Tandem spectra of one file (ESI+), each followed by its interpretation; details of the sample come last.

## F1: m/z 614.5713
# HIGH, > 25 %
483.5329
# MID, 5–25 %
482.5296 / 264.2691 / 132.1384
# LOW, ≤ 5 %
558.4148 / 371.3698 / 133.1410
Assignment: Losses from the precursor: C5H8O4 to 482.5296. Low-mass fragments fit 132.1384 C7H18NO+. RT 63.9 min.

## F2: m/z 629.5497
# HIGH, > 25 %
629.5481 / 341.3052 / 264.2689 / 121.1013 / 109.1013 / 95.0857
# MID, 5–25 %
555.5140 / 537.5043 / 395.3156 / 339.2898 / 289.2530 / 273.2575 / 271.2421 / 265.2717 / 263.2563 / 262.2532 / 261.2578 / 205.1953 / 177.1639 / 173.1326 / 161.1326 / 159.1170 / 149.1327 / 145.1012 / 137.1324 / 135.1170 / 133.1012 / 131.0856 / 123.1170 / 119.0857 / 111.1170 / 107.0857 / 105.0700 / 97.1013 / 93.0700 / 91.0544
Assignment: Low-mass fragments fit 173.1326 C13H17+, 161.1326 C12H17+, 159.1170 C12H15+, 149.1327 C11H17+, 145.1012 C11H13+, 137.1324 C10H17+, 135.1170 C10H15+, 133.1012 C10H13+, 131.0856 C10H11+, 123.1170 C9H15+, 121.1013 C9H13+, 119.0857 C9H11+, 111.1170 C8H15+, 109.1013 C8H13+, 107.0857 C8H11+, 105.0700 C8H9+, 97.1013 C7H13+, 95.0857 C7H11+, 93.0700 C7H9+, 91.0544 C7H7+. RT 63.9 min.

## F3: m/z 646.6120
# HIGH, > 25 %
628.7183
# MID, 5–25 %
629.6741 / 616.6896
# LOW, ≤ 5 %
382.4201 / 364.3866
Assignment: The ion is C42H80NO3+. A better scan would help confirm this. Some main peaks are unassigned, so the spectrum may be mixed. RT 64.0 min.

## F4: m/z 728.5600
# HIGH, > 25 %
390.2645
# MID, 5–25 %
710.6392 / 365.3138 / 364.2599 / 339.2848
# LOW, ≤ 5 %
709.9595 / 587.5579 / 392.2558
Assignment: Ion formula probably C41H79NO7P+. RT 64.0 min.
Annotated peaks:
390.2645 C23H36NO4+
364.2599 C18H39NO4P+

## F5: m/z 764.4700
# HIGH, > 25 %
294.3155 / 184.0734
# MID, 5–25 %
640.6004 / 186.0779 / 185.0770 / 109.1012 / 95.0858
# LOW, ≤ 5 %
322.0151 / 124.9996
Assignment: Low-mass fragments fit 109.1012 C8H13+, 95.0858 C7H11+. RT 64.0 min.

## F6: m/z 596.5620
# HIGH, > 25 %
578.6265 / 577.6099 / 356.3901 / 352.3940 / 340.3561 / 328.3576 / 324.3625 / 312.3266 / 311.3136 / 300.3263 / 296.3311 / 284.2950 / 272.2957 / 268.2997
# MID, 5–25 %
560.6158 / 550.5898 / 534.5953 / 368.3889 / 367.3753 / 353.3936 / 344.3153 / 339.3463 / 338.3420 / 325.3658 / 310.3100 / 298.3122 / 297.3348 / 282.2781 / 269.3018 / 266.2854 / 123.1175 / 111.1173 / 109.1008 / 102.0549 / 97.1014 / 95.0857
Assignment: Ion formula probably C37H74NO4+. RT 64.0 min.
Annotated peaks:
368.3889 C24H50NO+
356.3901 C23H50NO+
352.3940 C24H50N+
344.3153 C20H42NO3+
340.3561 C22H46NO+
338.3420 C22H44NO+
328.3576 C21H46NO+
324.3625 C22H46N+
312.3266 C20H42NO+
310.3100 C20H40NO+
300.3263 C19H42NO+
298.3122 C19H40NO+
296.3311 C20H42N+
284.2950 C18H38NO+
282.2781 C18H36NO+
272.2957 C17H38NO+
268.2997 C18H38N+
266.2854 C18H36N+
123.1175 C9H15+
111.1173 C8H15+
109.1008 C8H13+
102.0549 C4H8NO2+
97.1014 C7H13+
95.0857 C7H11+

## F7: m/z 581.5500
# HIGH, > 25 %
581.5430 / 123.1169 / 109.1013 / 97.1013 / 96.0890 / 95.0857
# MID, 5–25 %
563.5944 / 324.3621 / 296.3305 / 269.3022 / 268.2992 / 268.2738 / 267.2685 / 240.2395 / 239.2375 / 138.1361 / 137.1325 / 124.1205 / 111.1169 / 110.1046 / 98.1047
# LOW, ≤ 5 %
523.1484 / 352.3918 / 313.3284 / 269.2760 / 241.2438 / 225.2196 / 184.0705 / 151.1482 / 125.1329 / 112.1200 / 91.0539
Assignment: Ranked ion formulas (unconfirmed): C37H73O4+ 0.54. If right, neutral C37H72O4, [M+H]+. Assuming C37H73O4+: fragments: 267.2685 C18H35O+, 239.2375 C16H31O+, 151.1482 C11H19+, 137.1325 C10H17+, 125.1329 C9H17+, 123.1169 C9H15+, 111.1169 C8H15+, 109.1013 C8H13+, 97.1013 C7H13+, 95.0857 C7H11+. RT 64.1 min.

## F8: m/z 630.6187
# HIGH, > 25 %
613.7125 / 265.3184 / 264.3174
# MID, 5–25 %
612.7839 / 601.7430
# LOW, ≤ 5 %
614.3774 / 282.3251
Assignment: The ion is C42H80NO2+. A better scan would help confirm this. Some main peaks are unassigned, so the spectrum may be mixed. RT 64.2 min.

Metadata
Sample origin: Homo sapiens
Mass spectrometer: LTQ Orbitrap Velos
Sample metadata: extract: MPLEx chloroform/methanol, lipid phase; material: primary human airway epithelial cells; time: 36 h; method: lipidomics, positive mode, LC-MS/MS, LTQ Orbitrap Velos; treatment: mock infection
Study: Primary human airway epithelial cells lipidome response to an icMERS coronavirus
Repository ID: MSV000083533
